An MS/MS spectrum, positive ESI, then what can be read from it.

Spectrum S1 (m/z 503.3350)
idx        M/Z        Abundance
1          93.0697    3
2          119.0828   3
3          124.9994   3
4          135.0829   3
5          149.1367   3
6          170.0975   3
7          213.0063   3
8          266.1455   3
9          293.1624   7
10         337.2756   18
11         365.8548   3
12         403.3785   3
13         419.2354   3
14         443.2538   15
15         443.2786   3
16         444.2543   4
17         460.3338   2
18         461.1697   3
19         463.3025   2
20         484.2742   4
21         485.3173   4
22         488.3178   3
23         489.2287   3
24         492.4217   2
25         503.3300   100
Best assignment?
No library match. No formula scored well. Small ions: 170.0975 C12H12N+, 93.0697 C7H9+. RT = 5.8 min

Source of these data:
Sample origin: Lecanicillium psalliotae
Acquired on: Xevo TQ MS
Run details: strain: H35; medium: oats
Data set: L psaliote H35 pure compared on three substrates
Keywords: Hyperparasite fungi
Repository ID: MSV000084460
